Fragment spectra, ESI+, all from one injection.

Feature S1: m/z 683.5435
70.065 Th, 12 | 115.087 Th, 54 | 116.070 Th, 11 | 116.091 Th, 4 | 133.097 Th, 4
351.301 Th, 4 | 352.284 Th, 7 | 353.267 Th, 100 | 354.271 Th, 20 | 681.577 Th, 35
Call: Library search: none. No confident formula. By mass alone: 116.070 C5H10NO2+, 115.087 C5H11N2O+, 70.065 C4H8N+. Retention 858 s.

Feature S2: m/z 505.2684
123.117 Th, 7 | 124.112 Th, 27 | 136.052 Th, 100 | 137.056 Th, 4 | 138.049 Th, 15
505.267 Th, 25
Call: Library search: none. No confident formula. By mass alone: 124.112 C8H14N+, 123.117 C9H15+. Retention 858 s.

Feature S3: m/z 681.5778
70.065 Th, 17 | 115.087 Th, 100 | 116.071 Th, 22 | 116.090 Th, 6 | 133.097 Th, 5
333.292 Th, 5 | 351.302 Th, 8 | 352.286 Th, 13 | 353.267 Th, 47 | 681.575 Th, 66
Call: [M+H]+ of C40H76N2O6; a weak lead is CCCCCCCCCCCCCC(CC(=O)NC(CCCN)C(=O)O)OC(=O)CC(O)CCCCCCCC1CC1CCCCCC or something close to it. Likely class: Carboxylic acids and derivatives. Estimated probability 0.52. Retention 859 s.
Fragment ions: m/z 70.065 C4H8N+; m/z 115.087 C5H11N2O+; m/z 116.071 C5H10NO2+; m/z 133.097 C5H13N2O2+; m/z 333.292 C21H37N2O+; m/z 352.286 C21H38NO3+; m/z 681.575 C40H77N2O6+ (precursor)
Candidates for C40H76N2O6 [M+H]+, with the chance of each: CCCCCCCCCCCCCC(CC(=O)NC(CCCN)C(=O)O)OC(=O)C(O)CCCCCCCCC1CC1CCCCCC 0.30; CCCCCCCCCCCCCC(CC(=O)NC(CCCN)C(=O)O)OC(=O)CC(O)CCCCCCCC1CC1CCCCCC 0.30; none of these 0.40

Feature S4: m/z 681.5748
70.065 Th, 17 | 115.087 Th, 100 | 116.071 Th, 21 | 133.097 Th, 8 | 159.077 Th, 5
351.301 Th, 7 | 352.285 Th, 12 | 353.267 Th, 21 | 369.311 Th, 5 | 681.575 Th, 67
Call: [M+H]+ of C40H76N2O6; a weak lead is CCCCCCCCCCCCCC(CC(=O)NC(CCCN)C(=O)O)OC(=O)CC(O)CCCCCCCC1CC1CCCCCC or something close to it. Likely class: Carboxylic acids and derivatives. Estimated probability 0.53. Retention 861 s.
Fragment ions: m/z 70.065 C4H8N+; m/z 115.087 C5H11N2O+; m/z 116.071 C5H10NO2+; m/z 133.097 C5H13N2O2+; m/z 159.077 C6H11N2O3+; m/z 351.301 C21H39N2O2+; m/z 352.285 C21H38NO3+; m/z 369.311 C21H41N2O3+; m/z 681.575 C40H77N2O6+ (precursor)
Candidates for C40H76N2O6 [M+H]+, with the chance of each: CCCCCCCCCCCCCC(CC(=O)NC(CCCN)C(=O)O)OC(=O)C(O)CCCCCCCCC1CC1CCCCCC 0.30; CCCCCCCCCCCCCC(CC(=O)NC(CCCN)C(=O)O)OC(=O)CC(O)CCCCCCCC1CC1CCCCCC 0.30; none of these 0.40

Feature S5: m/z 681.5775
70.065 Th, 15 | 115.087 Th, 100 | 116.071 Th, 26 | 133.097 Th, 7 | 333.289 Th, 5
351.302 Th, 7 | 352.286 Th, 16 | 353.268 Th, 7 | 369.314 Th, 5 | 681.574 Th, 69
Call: [M+H]+ of C40H76N2O6; a weak lead is CCCCCCCCCCCCCC(CC(=O)NC(CCCN)C(=O)O)OC(=O)CC(O)CCCCCCCC1CC1CCCCCC or something close to it. Likely class: Carboxylic acids and derivatives. Estimated probability 0.53. Retention 863 s.
Fragment ions: m/z 70.065 C4H8N+; m/z 115.087 C5H11N2O+; m/z 116.071 C5H10NO2+; m/z 133.097 C5H13N2O2+; m/z 333.289 C21H37N2O+; m/z 352.286 C21H38NO3+; m/z 369.314 C26H41O+; m/z 681.574 C40H77N2O6+ (precursor)
Candidates for C40H76N2O6 [M+H]+, with the chance of each: CCCCCCCCCCCCCC(CC(=O)NC(CCCN)C(=O)O)OC(=O)C(O)CCCCCCCCC1CC1CCCCCC 0.30; CCCCCCCCCCCCCC(CC(=O)NC(CCCN)C(=O)O)OC(=O)CC(O)CCCCCCCC1CC1CCCCCC 0.30; none of these 0.40

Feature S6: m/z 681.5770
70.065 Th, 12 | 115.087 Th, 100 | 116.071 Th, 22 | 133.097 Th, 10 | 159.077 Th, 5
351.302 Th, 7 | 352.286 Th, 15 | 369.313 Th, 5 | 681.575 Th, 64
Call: [M+H]+ of C40H76N2O6; a weak lead is CCCCCCCCCCCCCC(CC(=O)NC(CCCN)C(=O)O)OC(=O)CC(O)CCCCCCCC1CC1CCCCCC or something close to it. Likely class: Carboxylic acids and derivatives. Estimated probability 0.53. Retention 876 s.
Fragment ions: m/z 70.065 C4H8N+; m/z 115.087 C5H11N2O+; m/z 116.071 C5H10NO2+; m/z 133.097 C5H13N2O2+; m/z 159.077 C6H11N2O3+; m/z 352.286 C21H38NO3+; m/z 681.575 C40H77N2O6+ (precursor)
Candidates for C40H76N2O6 [M+H]+, with the chance of each: CCCCCCCCCCCCCC(CC(=O)NC(CCCN)C(=O)O)OC(=O)C(O)CCCCCCCCC1CC1CCCCCC 0.30; CCCCCCCCCCCCCC(CC(=O)NC(CCCN)C(=O)O)OC(=O)CC(O)CCCCCCCC1CC1CCCCCC 0.30; none of these 0.40

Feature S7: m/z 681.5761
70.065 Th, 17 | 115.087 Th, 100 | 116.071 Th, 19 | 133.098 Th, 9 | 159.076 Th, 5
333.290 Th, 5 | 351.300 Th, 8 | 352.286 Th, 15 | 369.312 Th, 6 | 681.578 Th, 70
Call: [M+H]+ of C40H76N2O6; a weak lead is CCCCCCCCCCCCCC(CC(=O)NC(CCCN)C(=O)O)OC(=O)CC(O)CCCCCCCC1CC1CCCCCC or something close to it. Likely class: Carboxylic acids and derivatives. Estimated probability 0.53. Retention 877 s.
Fragment ions: m/z 70.065 C4H8N+; m/z 115.087 C5H11N2O+; m/z 116.071 C5H10NO2+; m/z 133.098 C5H13N2O2+; m/z 159.076 C6H11N2O3+; m/z 333.290 C21H37N2O+; m/z 351.300 C21H39N2O2+; m/z 352.286 C21H38NO3+; m/z 681.578 C40H77N2O6+ (precursor)
Candidates for C40H76N2O6 [M+H]+, with the chance of each: CCCCCCCCCCCCCC(CC(=O)NC(CCCN)C(=O)O)OC(=O)C(O)CCCCCCCCC1CC1CCCCCC 0.30; CCCCCCCCCCCCCC(CC(=O)NC(CCCN)C(=O)O)OC(=O)CC(O)CCCCCCCC1CC1CCCCCC 0.30; none of these 0.40

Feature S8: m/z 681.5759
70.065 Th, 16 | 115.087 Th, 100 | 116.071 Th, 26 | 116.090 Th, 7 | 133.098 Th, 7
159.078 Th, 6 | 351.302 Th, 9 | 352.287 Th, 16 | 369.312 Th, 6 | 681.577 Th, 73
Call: [M+H]+ of C40H76N2O6; a weak lead is CCCCCCCCCCCCCC(CC(=O)NC(CCCN)C(=O)O)OC(=O)CC(O)CCCCCCCC1CC1CCCCCC or something close to it. Likely class: Carboxylic acids and derivatives. Estimated probability 0.53. Retention 879 s.
Fragment ions: m/z 70.065 C4H8N+; m/z 115.087 C5H11N2O+; m/z 116.071 C5H10NO2+; m/z 133.098 C5H13N2O2+; m/z 681.577 C40H77N2O6+ (precursor)
Candidates for C40H76N2O6 [M+H]+, with the chance of each: CCCCCCCCCCCCCC(CC(=O)NC(CCCN)C(=O)O)OC(=O)C(O)CCCCCCCCC1CC1CCCCCC 0.30; CCCCCCCCCCCCCC(CC(=O)NC(CCCN)C(=O)O)OC(=O)CC(O)CCCCCCCC1CC1CCCCCC 0.30; none of these 0.40

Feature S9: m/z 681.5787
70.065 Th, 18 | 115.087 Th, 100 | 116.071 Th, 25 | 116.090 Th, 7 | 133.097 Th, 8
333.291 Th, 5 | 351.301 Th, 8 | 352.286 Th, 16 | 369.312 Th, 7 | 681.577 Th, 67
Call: [M+H]+ of C40H76N2O6; a weak lead is CCCCCCCCCCCCCC(CC(=O)NC(CCCN)C(=O)O)OC(=O)CC(O)CCCCCCCC1CC1CCCCCC or something close to it. Likely class: Carboxylic acids and derivatives. Estimated probability 0.53. Retention 891 s.
Fragment ions: m/z 70.065 C4H8N+; m/z 115.087 C5H11N2O+; m/z 116.071 C5H10NO2+; m/z 133.097 C5H13N2O2+; m/z 333.291 C21H37N2O+; m/z 351.301 C21H39N2O2+; m/z 352.286 C21H38NO3+; m/z 681.577 C40H77N2O6+ (precursor)
Candidates for C40H76N2O6 [M+H]+, with the chance of each: CCCCCCCCCCCCCC(CC(=O)NC(CCCN)C(=O)O)OC(=O)C(O)CCCCCCCCC1CC1CCCCCC 0.30; CCCCCCCCCCCCCC(CC(=O)NC(CCCN)C(=O)O)OC(=O)CC(O)CCCCCCCC1CC1CCCCCC 0.30; none of these 0.40

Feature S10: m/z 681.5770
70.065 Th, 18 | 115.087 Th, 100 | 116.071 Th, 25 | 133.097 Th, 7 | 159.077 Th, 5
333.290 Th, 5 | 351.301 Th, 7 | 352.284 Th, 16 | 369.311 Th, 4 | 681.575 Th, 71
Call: [M+H]+ of C40H76N2O6; a weak lead is CCCCCCCCCCCCCC(CC(=O)NC(CCCN)C(=O)O)OC(=O)CC(O)CCCCCCCC1CC1CCCCCC or something close to it. Likely class: Carboxylic acids and derivatives. Estimated probability 0.53. Retention 892 s.
Fragment ions: m/z 70.065 C4H8N+; m/z 115.087 C5H11N2O+; m/z 116.071 C5H10NO2+; m/z 133.097 C5H13N2O2+; m/z 159.077 C6H11N2O3+; m/z 333.290 C21H37N2O+; m/z 351.301 C21H39N2O2+; m/z 352.284 C21H38NO3+; m/z 369.311 C21H41N2O3+; m/z 681.575 C40H77N2O6+ (precursor)
Candidates for C40H76N2O6 [M+H]+, with the chance of each: CCCCCCCCCCCCCC(CC(=O)NC(CCCN)C(=O)O)OC(=O)C(O)CCCCCCCCC1CC1CCCCCC 0.30; CCCCCCCCCCCCCC(CC(=O)NC(CCCN)C(=O)O)OC(=O)CC(O)CCCCCCCC1CC1CCCCCC 0.30; none of these 0.40

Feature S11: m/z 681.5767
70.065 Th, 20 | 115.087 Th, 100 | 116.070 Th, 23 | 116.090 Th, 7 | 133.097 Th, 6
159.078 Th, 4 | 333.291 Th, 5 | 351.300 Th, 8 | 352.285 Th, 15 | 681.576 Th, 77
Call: [M+H]+ of C40H76N2O6; a weak lead is CCCCCCCCCCCCCC(CC(=O)NC(CCCN)C(=O)O)OC(=O)CC(O)CCCCCCCC1CC1CCCCCC or something close to it. Likely class: Carboxylic acids and derivatives. Estimated probability 0.53. Retention 894 s.
Fragment ions: m/z 70.065 C4H8N+; m/z 115.087 C5H11N2O+; m/z 116.070 C5H10NO2+; m/z 133.097 C5H13N2O2+; m/z 159.078 C6H11N2O3+; m/z 333.291 C21H37N2O+; m/z 351.300 C21H39N2O2+; m/z 352.285 C21H38NO3+; m/z 681.576 C40H77N2O6+ (precursor)
Candidates for C40H76N2O6 [M+H]+, with the chance of each: CCCCCCCCCCCCCC(CC(=O)NC(CCCN)C(=O)O)OC(=O)C(O)CCCCCCCCC1CC1CCCCCC 0.30; CCCCCCCCCCCCCC(CC(=O)NC(CCCN)C(=O)O)OC(=O)CC(O)CCCCCCCC1CC1CCCCCC 0.30; none of these 0.40

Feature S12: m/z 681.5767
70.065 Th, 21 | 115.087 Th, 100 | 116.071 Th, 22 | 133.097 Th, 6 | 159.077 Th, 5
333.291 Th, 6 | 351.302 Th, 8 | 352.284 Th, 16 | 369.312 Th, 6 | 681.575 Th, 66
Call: [M+H]+ of C40H76N2O6; a weak lead is CCCCCCCCCCCCCC(CC(=O)NC(CCCN)C(=O)O)OC(=O)CC(O)CCCCCCCC1CC1CCCCCC or something close to it. Likely class: Carboxylic acids and derivatives. Estimated probability 0.53. Retention 907 s.
Fragment ions: m/z 70.065 C4H8N+; m/z 115.087 C5H11N2O+; m/z 116.071 C5H10NO2+; m/z 133.097 C5H13N2O2+; m/z 159.077 C6H11N2O3+; m/z 333.291 C21H37N2O+; m/z 352.284 C21H38NO3+; m/z 369.312 C21H41N2O3+; m/z 681.575 C40H77N2O6+ (precursor)
Candidates for C40H76N2O6 [M+H]+, with the chance of each: CCCCCCCCCCCCCC(CC(=O)NC(CCCN)C(=O)O)OC(=O)C(O)CCCCCCCCC1CC1CCCCCC 0.30; CCCCCCCCCCCCCC(CC(=O)NC(CCCN)C(=O)O)OC(=O)CC(O)CCCCCCCC1CC1CCCCCC 0.30; none of these 0.40

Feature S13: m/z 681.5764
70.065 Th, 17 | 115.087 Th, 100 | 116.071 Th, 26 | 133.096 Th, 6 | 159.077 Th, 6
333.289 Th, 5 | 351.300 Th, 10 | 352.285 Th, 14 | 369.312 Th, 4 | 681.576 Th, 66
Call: [M+H]+ of C40H76N2O6; a weak lead is CCCCCCCCCCCCCC(CC(=O)NC(CCCN)C(=O)O)OC(=O)CC(O)CCCCCCCC1CC1CCCCCC or something close to it. Likely class: Carboxylic acids and derivatives. Estimated probability 0.53. Retention 909 s.
Fragment ions: m/z 70.065 C4H8N+; m/z 115.087 C5H11N2O+; m/z 116.071 C5H10NO2+; m/z 133.096 C5H13N2O2+; m/z 159.077 C6H11N2O3+; m/z 333.289 C21H37N2O+; m/z 351.300 C21H39N2O2+; m/z 352.285 C21H38NO3+; m/z 369.312 C21H41N2O3+; m/z 681.576 C40H77N2O6+ (precursor)
Candidates for C40H76N2O6 [M+H]+, with the chance of each: CCCCCCCCCCCCCC(CC(=O)NC(CCCN)C(=O)O)OC(=O)C(O)CCCCCCCCC1CC1CCCCCC 0.30; CCCCCCCCCCCCCC(CC(=O)NC(CCCN)C(=O)O)OC(=O)CC(O)CCCCCCCC1CC1CCCCCC 0.30; none of these 0.40

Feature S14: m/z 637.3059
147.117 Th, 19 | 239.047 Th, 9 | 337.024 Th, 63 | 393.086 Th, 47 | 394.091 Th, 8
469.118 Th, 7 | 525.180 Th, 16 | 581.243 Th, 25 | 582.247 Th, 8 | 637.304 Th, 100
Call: Best ion formula, uncertain: C33H51O8P2+. Estimated probability 0.58. Retention 909 s.
Fragment ions: m/z 147.117 C11H15+; m/z 239.047 C11H12O4P+; m/z 393.086 C15H23O8P2+; m/z 469.118 C21H27O8P2+; m/z 525.180 C25H35O8P2+; m/z 581.243 C29H43O8P2+ (loss of C4H8); m/z 637.304 C33H51O8P2+ (precursor)

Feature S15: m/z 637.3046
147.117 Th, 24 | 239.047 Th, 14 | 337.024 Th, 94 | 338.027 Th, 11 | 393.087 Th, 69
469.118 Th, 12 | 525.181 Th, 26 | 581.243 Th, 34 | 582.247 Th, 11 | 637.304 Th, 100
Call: Best ion formula, uncertain: C33H51O8P2+. Estimated probability 0.58. Retention 910 s.
Fragment ions: m/z 147.117 C11H15+; m/z 239.047 C11H12O4P+; m/z 393.087 C15H23O8P2+; m/z 469.118 C21H27O8P2+; m/z 525.181 C25H35O8P2+; m/z 581.243 C29H43O8P2+ (loss of C4H8); m/z 637.304 C33H51O8P2+ (precursor)

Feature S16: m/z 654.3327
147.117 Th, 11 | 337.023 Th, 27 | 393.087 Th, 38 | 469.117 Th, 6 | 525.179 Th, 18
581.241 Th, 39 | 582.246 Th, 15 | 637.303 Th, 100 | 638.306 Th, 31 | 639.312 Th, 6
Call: Best ion formula, uncertain: C33H54NO8P2+. The call may need more than this one scan. Estimated probability 0.56. Retention 911 s.
Fragment ions: m/z 147.117 C11H15+; m/z 393.087 C15H23O8P2+; m/z 469.117 C21H27O8P2+; m/z 525.179 C25H35O8P2+; m/z 581.241 C29H43O8P2+ (loss of C4H11N); m/z 637.303 C33H51O8P2+ (loss of NH3)
Candidates for C33H50O8P2 [M+NH4]+, with the chance of each: CC(C)(C)c1ccc(OP2(=O)OCC3(CO2)COP(=O)(Oc2ccc(C(C)(C)C)cc2C(C)(C)C)OC3)c(C(C)(C)C)c1 0.30; none of these 0.70

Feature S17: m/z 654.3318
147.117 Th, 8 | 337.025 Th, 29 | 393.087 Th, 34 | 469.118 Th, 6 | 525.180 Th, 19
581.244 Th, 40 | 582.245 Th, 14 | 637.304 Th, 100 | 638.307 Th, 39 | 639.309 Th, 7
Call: Best ion formula, uncertain: C33H54NO8P2+. The call may need more than this one scan. Estimated probability 0.60. Retention 915 s.
Fragment ions: m/z 147.117 C11H15+; m/z 393.087 C15H23O8P2+; m/z 469.118 C21H27O8P2+; m/z 525.180 C25H35O8P2+; m/z 581.244 C29H43O8P2+ (loss of C4H11N); m/z 637.304 C33H51O8P2+ (loss of NH3)
Candidates for C33H50O8P2 [M+NH4]+, with the chance of each: CC(C)(C)c1ccc(OP2(=O)OCC3(CO2)COP(=O)(Oc2ccc(C(C)(C)C)cc2C(C)(C)C)OC3)c(C(C)(C)C)c1 0.30; none of these 0.70

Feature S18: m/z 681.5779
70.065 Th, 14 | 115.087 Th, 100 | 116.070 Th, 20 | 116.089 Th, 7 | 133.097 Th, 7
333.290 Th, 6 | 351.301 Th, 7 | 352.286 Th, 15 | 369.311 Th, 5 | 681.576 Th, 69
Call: [M+H]+ of C40H76N2O6; a weak lead is CCCCCCCCCCCCCC(CC(=O)NC(CCCN)C(=O)O)OC(=O)CC(O)CCCCCCCC1CC1CCCCCC or something close to it. Likely class: Carboxylic acids and derivatives. Estimated probability 0.53. Retention 923 s.
Fragment ions: m/z 70.065 C4H8N+; m/z 115.087 C5H11N2O+; m/z 116.070 C5H10NO2+; m/z 133.097 C5H13N2O2+; m/z 333.290 C21H37N2O+; m/z 351.301 C21H39N2O2+; m/z 352.286 C21H38NO3+; m/z 369.311 C21H41N2O3+; m/z 681.576 C40H77N2O6+ (precursor)
Candidates for C40H76N2O6 [M+H]+, with the chance of each: CCCCCCCCCCCCCC(CC(=O)NC(CCCN)C(=O)O)OC(=O)C(O)CCCCCCCCC1CC1CCCCCC 0.30; CCCCCCCCCCCCCC(CC(=O)NC(CCCN)C(=O)O)OC(=O)CC(O)CCCCCCCC1CC1CCCCCC 0.30; none of these 0.40

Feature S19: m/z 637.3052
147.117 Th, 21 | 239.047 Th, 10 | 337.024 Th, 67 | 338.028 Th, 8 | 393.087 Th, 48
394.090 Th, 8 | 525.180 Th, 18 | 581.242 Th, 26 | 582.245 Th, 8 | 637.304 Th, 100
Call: Best ion formula, uncertain: C33H51O8P2+. Estimated probability 0.58. Retention 924 s.
Fragment ions: m/z 147.117 C11H15+; m/z 393.087 C15H23O8P2+; m/z 525.180 C25H35O8P2+; m/z 581.242 C29H43O8P2+ (loss of C4H8); m/z 637.304 C33H51O8P2+ (precursor)

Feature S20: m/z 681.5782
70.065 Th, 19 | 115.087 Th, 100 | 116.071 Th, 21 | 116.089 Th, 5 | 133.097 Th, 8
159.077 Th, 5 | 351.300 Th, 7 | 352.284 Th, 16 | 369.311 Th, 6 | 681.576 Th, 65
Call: [M+H]+ of C40H76N2O6; a weak lead is CCCCCCCCCCCCCC(CC(=O)NC(CCCN)C(=O)O)OC(=O)CC(O)CCCCCCCC1CC1CCCCCC or something close to it. Likely class: Carboxylic acids and derivatives. Estimated probability 0.53. Retention 925 s.
Fragment ions: m/z 70.065 C4H8N+; m/z 115.087 C5H11N2O+; m/z 116.071 C5H10NO2+; m/z 133.097 C5H13N2O2+; m/z 159.077 C6H11N2O3+; m/z 351.300 C21H39N2O2+; m/z 352.284 C21H38NO3+; m/z 369.311 C21H41N2O3+; m/z 681.576 C40H77N2O6+ (precursor)
Candidates for C40H76N2O6 [M+H]+, with the chance of each: CCCCCCCCCCCCCC(CC(=O)NC(CCCN)C(=O)O)OC(=O)C(O)CCCCCCCCC1CC1CCCCCC 0.30; CCCCCCCCCCCCCC(CC(=O)NC(CCCN)C(=O)O)OC(=O)CC(O)CCCCCCCC1CC1CCCCCC 0.30; none of these 0.40

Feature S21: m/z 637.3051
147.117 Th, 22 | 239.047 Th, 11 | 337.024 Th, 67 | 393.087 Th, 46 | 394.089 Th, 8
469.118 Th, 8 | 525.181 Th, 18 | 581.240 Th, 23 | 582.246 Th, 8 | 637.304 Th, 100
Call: Ion C33H51O8P2+, likely [M+H]+ of C33H50O8P2; structure open. Likely class: Organic phosphoric acids and derivatives. Estimated probability 0.80. Retention 926 s.
Fragment ions: m/z 147.117 C11H15+; m/z 239.047 C11H12O4P+; m/z 393.087 C15H23O8P2+; m/z 469.118 C21H27O8P2+; m/z 525.181 C25H35O8P2+; m/z 581.240 C29H43O8P2+ (loss of C4H8); m/z 637.304 C33H51O8P2+ (precursor)
Candidates for C33H50O8P2 [M+H]+, with the chance of each: CC(C)(C)c1ccc(OP2(=O)OCC3(CO2)COP(=O)(Oc2ccc(C(C)(C)C)cc2C(C)(C)C)OC3)c(C(C)(C)C)c1 0.48; none of these 0.52

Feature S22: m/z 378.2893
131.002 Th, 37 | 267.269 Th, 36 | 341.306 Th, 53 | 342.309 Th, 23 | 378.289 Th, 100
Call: Best ion formula, uncertain: C23H41NOP+. May be an in-source fragment. Retention 937 s.

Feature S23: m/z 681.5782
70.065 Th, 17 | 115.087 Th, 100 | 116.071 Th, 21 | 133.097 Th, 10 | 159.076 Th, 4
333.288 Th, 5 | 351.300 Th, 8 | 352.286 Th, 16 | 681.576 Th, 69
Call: [M+H]+ of C40H76N2O6; a weak lead is CCCCCCCCCCCCCC(CC(=O)NC(CCCN)C(=O)O)OC(=O)CC(O)CCCCCCCC1CC1CCCCCC or something close to it. Likely class: Carboxylic acids and derivatives. Estimated probability 0.53. Retention 937 s.
Fragment ions: m/z 70.065 C4H8N+; m/z 115.087 C5H11N2O+; m/z 116.071 C5H10NO2+; m/z 133.097 C5H13N2O2+; m/z 159.076 C6H11N2O3+; m/z 333.288 C21H37N2O+; m/z 351.300 C21H39N2O2+; m/z 352.286 C21H38NO3+; m/z 681.576 C40H77N2O6+ (precursor)
Candidates for C40H76N2O6 [M+H]+, with the chance of each: CCCCCCCCCCCCCC(CC(=O)NC(CCCN)C(=O)O)OC(=O)C(O)CCCCCCCCC1CC1CCCCCC 0.30; CCCCCCCCCCCCCC(CC(=O)NC(CCCN)C(=O)O)OC(=O)CC(O)CCCCCCCC1CC1CCCCCC 0.30; none of these 0.40

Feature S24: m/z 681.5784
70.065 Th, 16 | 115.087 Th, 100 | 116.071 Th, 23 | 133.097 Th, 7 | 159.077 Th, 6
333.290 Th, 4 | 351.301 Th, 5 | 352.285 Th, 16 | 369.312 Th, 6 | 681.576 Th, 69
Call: [M+H]+ of C40H76N2O6; a weak lead is CCCCCCCCCCCCCC(CC(=O)NC(CCCN)C(=O)O)OC(=O)CC(O)CCCCCCCC1CC1CCCCCC or something close to it. Likely class: Carboxylic acids and derivatives. Estimated probability 0.53. Retention 940 s.
Fragment ions: m/z 70.065 C4H8N+; m/z 115.087 C5H11N2O+; m/z 116.071 C5H10NO2+; m/z 133.097 C5H13N2O2+; m/z 159.077 C6H11N2O3+; m/z 333.290 C21H37N2O+; m/z 351.301 C21H39N2O2+; m/z 352.285 C21H38NO3+; m/z 681.576 C40H77N2O6+ (precursor)
Candidates for C40H76N2O6 [M+H]+, with the chance of each: CCCCCCCCCCCCCC(CC(=O)NC(CCCN)C(=O)O)OC(=O)C(O)CCCCCCCCC1CC1CCCCCC 0.30; CCCCCCCCCCCCCC(CC(=O)NC(CCCN)C(=O)O)OC(=O)CC(O)CCCCCCCC1CC1CCCCCC 0.30; none of these 0.40

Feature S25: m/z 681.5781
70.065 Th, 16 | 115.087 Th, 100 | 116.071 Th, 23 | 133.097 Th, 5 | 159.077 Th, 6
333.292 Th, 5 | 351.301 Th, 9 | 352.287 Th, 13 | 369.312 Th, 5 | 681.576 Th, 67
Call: [M+H]+ of C40H76N2O6; a weak lead is CCCCCCCCCCCCCC(CC(=O)NC(CCCN)C(=O)O)OC(=O)CC(O)CCCCCCCC1CC1CCCCCC or something close to it. Likely class: Carboxylic acids and derivatives. Estimated probability 0.53. Retention 941 s.
Fragment ions: m/z 70.065 C4H8N+; m/z 115.087 C5H11N2O+; m/z 116.071 C5H10NO2+; m/z 133.097 C5H13N2O2+; m/z 159.077 C6H11N2O3+; m/z 333.292 C21H37N2O+; m/z 352.287 C21H38NO3+; m/z 681.576 C40H77N2O6+ (precursor)
Candidates for C40H76N2O6 [M+H]+, with the chance of each: CCCCCCCCCCCCCC(CC(=O)NC(CCCN)C(=O)O)OC(=O)C(O)CCCCCCCCC1CC1CCCCCC 0.30; CCCCCCCCCCCCCC(CC(=O)NC(CCCN)C(=O)O)OC(=O)CC(O)CCCCCCCC1CC1CCCCCC 0.30; none of these 0.40

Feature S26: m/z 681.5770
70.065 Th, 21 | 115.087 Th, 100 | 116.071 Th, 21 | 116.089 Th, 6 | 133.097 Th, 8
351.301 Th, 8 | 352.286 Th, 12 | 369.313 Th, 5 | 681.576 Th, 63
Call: [M+H]+ of C40H76N2O6; a weak lead is CCCCCCCCCCCCCC(CC(=O)NC(CCCN)C(=O)O)OC(=O)CC(O)CCCCCCCC1CC1CCCCCC or something close to it. Likely class: Carboxylic acids and derivatives. Estimated probability 0.53. Retention 942 s.
Fragment ions: m/z 70.065 C4H8N+; m/z 115.087 C5H11N2O+; m/z 116.071 C5H10NO2+; m/z 133.097 C5H13N2O2+; m/z 351.301 C21H39N2O2+; m/z 352.286 C21H38NO3+; m/z 681.576 C40H77N2O6+ (precursor)
Candidates for C40H76N2O6 [M+H]+, with the chance of each: CCCCCCCCCCCCCC(CC(=O)NC(CCCN)C(=O)O)OC(=O)C(O)CCCCCCCCC1CC1CCCCCC 0.30; CCCCCCCCCCCCCC(CC(=O)NC(CCCN)C(=O)O)OC(=O)CC(O)CCCCCCCC1CC1CCCCCC 0.30; none of these 0.40

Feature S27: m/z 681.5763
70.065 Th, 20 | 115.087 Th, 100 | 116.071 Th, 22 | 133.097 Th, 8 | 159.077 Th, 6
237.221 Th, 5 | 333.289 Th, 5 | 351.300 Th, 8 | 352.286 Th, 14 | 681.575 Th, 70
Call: [M+H]+ of C40H76N2O6; a weak lead is CCCCCCCCCCCCCC(CC(=O)NC(CCCN)C(=O)O)OC(=O)CC(O)CCCCCCCC1CC1CCCCCC or something close to it. Likely class: Carboxylic acids and derivatives. Estimated probability 0.53. Retention 955 s.
Fragment ions: m/z 70.065 C4H8N+; m/z 115.087 C5H11N2O+; m/z 116.071 C5H10NO2+; m/z 133.097 C5H13N2O2+; m/z 159.077 C6H11N2O3+; m/z 237.221 C16H29O+; m/z 333.289 C21H37N2O+; m/z 351.300 C21H39N2O2+; m/z 352.286 C21H38NO3+; m/z 681.575 C40H77N2O6+ (precursor)
Candidates for C40H76N2O6 [M+H]+, with the chance of each: CCCCCCCCCCCCCC(CC(=O)NC(CCCN)C(=O)O)OC(=O)C(O)CCCCCCCCC1CC1CCCCCC 0.30; CCCCCCCCCCCCCC(CC(=O)NC(CCCN)C(=O)O)OC(=O)CC(O)CCCCCCCC1CC1CCCCCC 0.30; none of these 0.40

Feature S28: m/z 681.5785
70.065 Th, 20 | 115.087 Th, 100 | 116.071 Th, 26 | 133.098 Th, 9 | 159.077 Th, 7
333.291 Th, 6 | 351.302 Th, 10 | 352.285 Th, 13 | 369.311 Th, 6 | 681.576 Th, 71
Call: [M+H]+ of C40H76N2O6; a weak lead is CCCCCCCCCCCCCC(CC(=O)NC(CCCN)C(=O)O)OC(=O)CC(O)CCCCCCCC1CC1CCCCCC or something close to it. Likely class: Carboxylic acids and derivatives. Estimated probability 0.53. Retention 956 s.
Fragment ions: m/z 70.065 C4H8N+; m/z 115.087 C5H11N2O+; m/z 116.071 C5H10NO2+; m/z 133.098 C5H13N2O2+; m/z 159.077 C6H11N2O3+; m/z 333.291 C21H37N2O+; m/z 352.285 C21H38NO3+; m/z 369.311 C21H41N2O3+; m/z 681.576 C40H77N2O6+ (precursor)
Candidates for C40H76N2O6 [M+H]+, with the chance of each: CCCCCCCCCCCCCC(CC(=O)NC(CCCN)C(=O)O)OC(=O)C(O)CCCCCCCCC1CC1CCCCCC 0.30; CCCCCCCCCCCCCC(CC(=O)NC(CCCN)C(=O)O)OC(=O)CC(O)CCCCCCCC1CC1CCCCCC 0.30; none of these 0.40

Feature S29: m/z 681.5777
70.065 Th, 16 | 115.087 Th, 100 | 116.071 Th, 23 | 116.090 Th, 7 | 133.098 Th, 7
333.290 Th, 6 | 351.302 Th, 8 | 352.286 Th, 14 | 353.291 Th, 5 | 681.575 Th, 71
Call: [M+H]+ of C40H76N2O6; a weak lead is CCCCCCCCCCCCCC(CC(=O)NC(CCCN)C(=O)O)OC(=O)CC(O)CCCCCCCC1CC1CCCCCC or something close to it. Likely class: Carboxylic acids and derivatives. Estimated probability 0.53. Retention 957 s.
Fragment ions: m/z 70.065 C4H8N+; m/z 115.087 C5H11N2O+; m/z 116.071 C5H10NO2+; m/z 133.098 C5H13N2O2+; m/z 333.290 C21H37N2O+; m/z 352.286 C21H38NO3+; m/z 681.575 C40H77N2O6+ (precursor)
Candidates for C40H76N2O6 [M+H]+, with the chance of each: CCCCCCCCCCCCCC(CC(=O)NC(CCCN)C(=O)O)OC(=O)C(O)CCCCCCCCC1CC1CCCCCC 0.30; CCCCCCCCCCCCCC(CC(=O)NC(CCCN)C(=O)O)OC(=O)CC(O)CCCCCCCC1CC1CCCCCC 0.30; none of these 0.40

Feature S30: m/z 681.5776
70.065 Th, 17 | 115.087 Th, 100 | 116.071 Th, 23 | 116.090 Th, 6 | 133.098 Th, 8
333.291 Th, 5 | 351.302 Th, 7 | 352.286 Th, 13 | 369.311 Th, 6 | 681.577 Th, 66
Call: [M+H]+ of C40H76N2O6; a weak lead is CCCCCCCCCCCCCC(CC(=O)NC(CCCN)C(=O)O)OC(=O)CC(O)CCCCCCCC1CC1CCCCCC or something close to it. Likely class: Carboxylic acids and derivatives. Estimated probability 0.53. Retention 971 s.
Fragment ions: m/z 70.065 C4H8N+; m/z 115.087 C5H11N2O+; m/z 116.071 C5H10NO2+; m/z 133.098 C5H13N2O2+; m/z 333.291 C21H37N2O+; m/z 352.286 C21H38NO3+; m/z 369.311 C21H41N2O3+; m/z 681.577 C40H77N2O6+ (precursor)
Candidates for C40H76N2O6 [M+H]+, with the chance of each: CCCCCCCCCCCCCC(CC(=O)NC(CCCN)C(=O)O)OC(=O)C(O)CCCCCCCCC1CC1CCCCCC 0.30; CCCCCCCCCCCCCC(CC(=O)NC(CCCN)C(=O)O)OC(=O)CC(O)CCCCCCCC1CC1CCCCCC 0.30; none of these 0.40

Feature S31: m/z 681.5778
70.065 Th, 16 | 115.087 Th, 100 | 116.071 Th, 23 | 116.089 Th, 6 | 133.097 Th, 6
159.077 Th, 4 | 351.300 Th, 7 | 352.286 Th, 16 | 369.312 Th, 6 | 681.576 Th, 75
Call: [M+H]+ of C40H76N2O6; a weak lead is CCCCCCCCCCCCCC(CC(=O)NC(CCCN)C(=O)O)OC(=O)CC(O)CCCCCCCC1CC1CCCCCC or something close to it. Likely class: Carboxylic acids and derivatives. Estimated probability 0.53. Retention 973 s.
Fragment ions: m/z 70.065 C4H8N+; m/z 115.087 C5H11N2O+; m/z 116.071 C5H10NO2+; m/z 133.097 C5H13N2O2+; m/z 159.077 C6H11N2O3+; m/z 351.300 C21H39N2O2+; m/z 352.286 C21H38NO3+; m/z 681.576 C40H77N2O6+ (precursor)
Candidates for C40H76N2O6 [M+H]+, with the chance of each: CCCCCCCCCCCCCC(CC(=O)NC(CCCN)C(=O)O)OC(=O)C(O)CCCCCCCCC1CC1CCCCCC 0.30; CCCCCCCCCCCCCC(CC(=O)NC(CCCN)C(=O)O)OC(=O)CC(O)CCCCCCCC1CC1CCCCCC 0.30; none of these 0.40

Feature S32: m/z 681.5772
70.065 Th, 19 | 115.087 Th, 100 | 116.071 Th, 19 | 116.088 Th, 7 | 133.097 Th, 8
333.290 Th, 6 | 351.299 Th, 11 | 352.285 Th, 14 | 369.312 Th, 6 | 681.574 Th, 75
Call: [M+H]+ of C40H76N2O6; a weak lead is CCCCCCCCCCCCCC(CC(=O)NC(CCCN)C(=O)O)OC(=O)CC(O)CCCCCCCC1CC1CCCCCC or something close to it. Likely class: Carboxylic acids and derivatives. Estimated probability 0.53. Retention 985 s.
Fragment ions: m/z 70.065 C4H8N+; m/z 115.087 C5H11N2O+; m/z 116.071 C5H10NO2+; m/z 133.097 C5H13N2O2+; m/z 333.290 C21H37N2O+; m/z 351.299 C21H39N2O2+; m/z 352.285 C21H38NO3+; m/z 369.312 C21H41N2O3+; m/z 681.574 C40H77N2O6+ (precursor)
Candidates for C40H76N2O6 [M+H]+, with the chance of each: CCCCCCCCCCCCCC(CC(=O)NC(CCCN)C(=O)O)OC(=O)C(O)CCCCCCCCC1CC1CCCCCC 0.30; CCCCCCCCCCCCCC(CC(=O)NC(CCCN)C(=O)O)OC(=O)CC(O)CCCCCCCC1CC1CCCCCC 0.30; none of these 0.40

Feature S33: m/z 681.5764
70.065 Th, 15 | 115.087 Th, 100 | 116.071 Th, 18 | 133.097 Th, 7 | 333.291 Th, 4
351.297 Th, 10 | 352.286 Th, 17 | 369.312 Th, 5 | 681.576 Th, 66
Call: [M+H]+ of C40H76N2O6; a weak lead is CCCCCCCCCCCCCC(CC(=O)NC(CCCN)C(=O)O)OC(=O)CC(O)CCCCCCCC1CC1CCCCCC or something close to it. Likely class: Carboxylic acids and derivatives. Estimated probability 0.53. Retention 987 s.
Fragment ions: m/z 70.065 C4H8N+; m/z 115.087 C5H11N2O+; m/z 116.071 C5H10NO2+; m/z 133.097 C5H13N2O2+; m/z 333.291 C21H37N2O+; m/z 352.286 C21H38NO3+; m/z 369.312 C21H41N2O3+; m/z 681.576 C40H77N2O6+ (precursor)
Candidates for C40H76N2O6 [M+H]+, with the chance of each: CCCCCCCCCCCCCC(CC(=O)NC(CCCN)C(=O)O)OC(=O)C(O)CCCCCCCCC1CC1CCCCCC 0.30; CCCCCCCCCCCCCC(CC(=O)NC(CCCN)C(=O)O)OC(=O)CC(O)CCCCCCCC1CC1CCCCCC 0.30; none of these 0.40

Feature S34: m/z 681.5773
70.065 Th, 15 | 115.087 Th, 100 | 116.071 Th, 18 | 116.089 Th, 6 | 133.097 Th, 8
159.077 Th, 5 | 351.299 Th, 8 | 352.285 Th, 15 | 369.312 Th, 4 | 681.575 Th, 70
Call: [M+H]+ of C40H76N2O6; a weak lead is CCCCCCCCCCCCCC(CC(=O)NC(CCCN)C(=O)O)OC(=O)CC(O)CCCCCCCC1CC1CCCCCC or something close to it. Likely class: Carboxylic acids and derivatives. Estimated probability 0.53. Retention 989 s.
Fragment ions: m/z 70.065 C4H8N+; m/z 115.087 C5H11N2O+; m/z 116.071 C5H10NO2+; m/z 133.097 C5H13N2O2+; m/z 159.077 C6H11N2O3+; m/z 351.299 C21H39N2O2+; m/z 352.285 C21H38NO3+; m/z 681.575 C40H77N2O6+ (precursor)
Candidates for C40H76N2O6 [M+H]+, with the chance of each: CCCCCCCCCCCCCC(CC(=O)NC(CCCN)C(=O)O)OC(=O)C(O)CCCCCCCCC1CC1CCCCCC 0.30; CCCCCCCCCCCCCC(CC(=O)NC(CCCN)C(=O)O)OC(=O)CC(O)CCCCCCCC1CC1CCCCCC 0.30; none of these 0.40

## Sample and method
Organism: Burkholderia
MS platform: impact
Time: 48 h
Strain: Burkholderia multivorans ATCC 17616
Medium: LB
Extract: ethyl acetate
Study: Burkholderia trimethoprim LB
